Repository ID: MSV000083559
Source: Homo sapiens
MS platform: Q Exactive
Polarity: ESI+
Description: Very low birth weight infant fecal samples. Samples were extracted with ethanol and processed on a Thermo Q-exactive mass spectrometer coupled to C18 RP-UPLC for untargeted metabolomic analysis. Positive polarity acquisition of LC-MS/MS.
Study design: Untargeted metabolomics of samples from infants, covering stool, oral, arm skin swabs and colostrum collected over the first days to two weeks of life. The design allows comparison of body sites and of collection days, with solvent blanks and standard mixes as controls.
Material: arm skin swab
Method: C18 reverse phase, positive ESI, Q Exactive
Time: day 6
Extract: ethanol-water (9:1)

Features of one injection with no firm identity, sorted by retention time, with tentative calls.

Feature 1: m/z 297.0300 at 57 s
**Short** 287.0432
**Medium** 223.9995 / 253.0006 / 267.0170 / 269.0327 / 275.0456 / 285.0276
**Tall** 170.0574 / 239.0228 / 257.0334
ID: Unknown.

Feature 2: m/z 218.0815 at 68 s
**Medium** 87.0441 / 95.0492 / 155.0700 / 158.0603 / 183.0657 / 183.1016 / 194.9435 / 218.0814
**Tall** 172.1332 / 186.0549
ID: Likely formula C12H11NO3 ([M+H]+, ion C12H12NO3+).

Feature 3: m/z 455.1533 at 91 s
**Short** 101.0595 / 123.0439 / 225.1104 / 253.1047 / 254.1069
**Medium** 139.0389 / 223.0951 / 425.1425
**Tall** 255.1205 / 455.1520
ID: Losses from the precursor: CH2O to 425.1425. Fragments with one fitting formula: 139.0389 C7H7O3+.

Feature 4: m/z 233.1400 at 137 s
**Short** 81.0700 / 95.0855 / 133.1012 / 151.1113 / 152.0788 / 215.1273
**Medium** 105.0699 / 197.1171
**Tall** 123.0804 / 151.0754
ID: Fragments with one fitting formula: 95.0855 C7H11+, 81.0700 C6H9+.

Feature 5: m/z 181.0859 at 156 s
**Short** 79.0544 [C6H7+ (loss of C4H6O3)] / 95.0492 [C6H7O+ (loss of C4H6O2)] / 107.0855 [C8H11+ (loss of C2H2O3)] / 121.1012 / 135.0804 [C9H11O+ (loss of CH2O2)] / 164.0789 / 181.0858 [precursor]
**Medium** 105.0335 [C7H5O+ (loss of C3H8O2)] / 123.0441 [C7H7O2+ (loss of C3H6O)]
**Tall** 163.0754 [C10H11O2+ (loss of H2O)]
ID: Likely formula C10H12O3 ([M+H]+, ion C10H13O3+). A better scan would help confirm this.
Structure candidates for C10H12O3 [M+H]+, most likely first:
- 2-hydroxypropyl benzoate, CC(O)COC(=O)c1ccccc1: 0.19
- not listed: 0.81

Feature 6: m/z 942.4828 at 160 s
**Short** 85.0285 [C4H5O2+] / 108.0524 / 133.0647 [C9H9O+] / 147.0805 [C10H11O+] / 284.1721
**Medium** 189.1274 [C13H17O+]
**Tall** 107.0492 [C7H7O+] / 283.1688 [C19H23O2+]
ID: [2M+NH4]+ of C25H34O8; probably OCC1OC(OC(CCCCc2ccc(O)cc2)CCc2ccc(O)cc2)C(O)C(O)C1O or a near isomer. Another ion of the same compound would help confirm this.

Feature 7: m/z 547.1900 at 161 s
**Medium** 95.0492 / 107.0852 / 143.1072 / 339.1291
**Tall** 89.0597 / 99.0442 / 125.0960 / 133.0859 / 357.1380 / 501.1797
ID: Fragments with one fitting formula: 143.1072 C8H15O2+, 133.0859 C6H13O3+, 107.0852 C8H11+, 99.0442 C5H7O2+, 95.0492 C6H7O+, 89.0597 C4H9O2+. Commonly read as 133.0859 (polyethylene glycol unit), 89.0597 (polyethylene glycol unit), though other structures fit.

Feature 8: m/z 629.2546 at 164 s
**Short** 89.0598 [C4H9O2+] / 107.0493 [C7H7O+] / 149.0601 [C9H9O2+] / 191.0704 [C11H11O3+] / 329.0857 / 567.2565 [C30H40NaO9+ (loss of CH2O3)]
**Medium** 167.0703 [C9H11O3+] / 181.0492 [C9H9O4+] / 209.0810 [C11H13O4+]
**Tall** 629.2573 [precursor]
ID: Likely formula C31H42O12 ([M+Na]+, ion C31H42NaO12+). Another ion of the same compound would help confirm this.

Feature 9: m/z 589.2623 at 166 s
**Medium** 59.0496 [C3H7O+] / 85.0285 [C4H5O2+] / 99.0440 [C5H7O2+] / 103.0389 [C4H7O3+] / 109.0284 [C6H5O2+] / 125.0960 [C8H13O+] / 143.1066 [C8H15O2+] / 145.0496 [C6H9O4+]
**Tall** 107.0491 [C7H7O+] / 127.0389 [C6H7O3+]
ID: Tentative composition C31H41O11+. A better scan would help confirm this.

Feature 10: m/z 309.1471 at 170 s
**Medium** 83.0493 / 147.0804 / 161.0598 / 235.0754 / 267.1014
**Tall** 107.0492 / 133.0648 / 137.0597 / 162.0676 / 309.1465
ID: Losses from the precursor: C3H6 to 267.1014. Fragments with one fitting formula: 107.0492 C7H7O+, 83.0493 C5H7O+. Candidate ion formulas, none certain: C20H21O3+ (93% of fragment height).

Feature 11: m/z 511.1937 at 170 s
**Short** 99.0442 [C5H7O2+] / 107.0856 [C8H11+] / 109.0649 [C7H9O+] / 121.1011 [C9H13+] / 123.0803 [C8H11O+] / 125.0961 [C8H13O+] / 149.0961 [C10H13O+] / 189.1119 [C9H17O4+] / 227.1272 [C12H19O4+]
**Tall** 511.1930 [precursor]
ID: Likely formula C26H32O9 ([M+Na]+, ion C26H32NaO9+).

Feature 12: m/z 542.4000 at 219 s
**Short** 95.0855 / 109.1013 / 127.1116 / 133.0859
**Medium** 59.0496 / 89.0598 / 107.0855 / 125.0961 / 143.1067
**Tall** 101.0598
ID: Fragments with one fitting formula: 143.1067 C8H15O2+, 133.0859 C6H13O3+, 125.0961 C8H13O+, 109.1013 C8H13+, 107.0855 C8H11+, 101.0598 C5H9O2+, 95.0855 C7H11+, 89.0598 C4H9O2+, 59.0496 C3H7O+. Commonly read as 89.0598 (polyethylene glycol unit), though other structures fit.

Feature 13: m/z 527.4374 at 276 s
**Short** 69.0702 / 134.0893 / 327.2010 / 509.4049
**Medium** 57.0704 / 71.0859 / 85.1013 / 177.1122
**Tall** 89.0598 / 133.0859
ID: Fragments with one fitting formula: 133.0859 C6H13O3+, 89.0598 C4H9O2+, 85.1013 C6H13+, 71.0859 C5H11+, 69.0702 C5H9+, 57.0704 C4H9+. Commonly read as 133.0859 (polyethylene glycol unit), 89.0598 (polyethylene glycol unit), though other structures fit.

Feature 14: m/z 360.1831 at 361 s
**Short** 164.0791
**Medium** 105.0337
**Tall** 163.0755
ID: Candidate ion formulas, none certain: C17H30NO5S+ (75% of fragment height).

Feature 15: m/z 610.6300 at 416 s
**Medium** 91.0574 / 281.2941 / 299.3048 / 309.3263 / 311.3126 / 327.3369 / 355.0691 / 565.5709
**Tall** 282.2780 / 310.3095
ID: Losses from the precursor: C2H7N to 565.5709.
